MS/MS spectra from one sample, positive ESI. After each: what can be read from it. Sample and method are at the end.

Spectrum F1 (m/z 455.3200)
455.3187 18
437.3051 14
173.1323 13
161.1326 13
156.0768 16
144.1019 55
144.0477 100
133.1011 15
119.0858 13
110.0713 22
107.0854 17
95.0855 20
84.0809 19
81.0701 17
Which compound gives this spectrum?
Small ions: 173.1323 C13H17+, 161.1326 C12H17+, 119.0858 C9H11+, 107.0854 C8H11+, 95.0855 C7H11+, 84.0809 C5H10N+, 81.0701 C6H9+. Possible markers: 84.0809 (lysine or pipecolate immonium). Formula: undetermined. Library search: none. Eluted at 3.4 min.

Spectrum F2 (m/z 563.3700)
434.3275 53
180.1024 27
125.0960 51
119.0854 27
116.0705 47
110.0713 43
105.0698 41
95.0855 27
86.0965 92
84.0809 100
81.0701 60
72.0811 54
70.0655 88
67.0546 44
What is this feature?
Losses from the precursor: C5H7NO3 to 434.3275. Small ions: 119.0854 C9H11+, 116.0705 C5H10NO2+, 105.0698 C8H9+, 95.0855 C7H11+, 86.0965 C5H12N+, 84.0809 C5H10N+, 81.0701 C6H9+, 72.0811 C4H10N+, 70.0655 C4H8N+, 67.0546 C5H7+. Possible markers: 86.0965 (leucine or isoleucine immonium), 84.0809 (lysine or pipecolate immonium), 70.0655 (proline immonium). Tentative formulas, best first: C31H51N2O7+, score 0.14. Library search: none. Eluted at 3.4 min.

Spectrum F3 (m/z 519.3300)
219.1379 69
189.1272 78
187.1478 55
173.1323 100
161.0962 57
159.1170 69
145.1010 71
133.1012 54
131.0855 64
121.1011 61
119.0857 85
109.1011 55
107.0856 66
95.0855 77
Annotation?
Small ions: 173.1323 C13H17+, 159.1170 C12H15+, 145.1010 C11H13+, 131.0855 C10H11+, 119.0857 C9H11+, 109.1011 C8H13+, 107.0856 C8H11+, 95.0855 C7H11+. Formula: undetermined. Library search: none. Eluted at 3.5 min.

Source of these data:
Source: Mus musculus
Mass spectrometer: Q Exactive
Preparation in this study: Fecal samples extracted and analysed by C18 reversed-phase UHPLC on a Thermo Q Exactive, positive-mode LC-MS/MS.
Treatment: control (no sleep disruption)
Method: C18 RP UHPLC, Q Exactive, positive mode
Latitude and longitude as deposited: 42.06 N, 87.67 W
Time: before sleep disruption
Strain: C57BL/6N
Material: feces
Medium: regular chow diet
Data set: ONR MouseStudy
MassIVE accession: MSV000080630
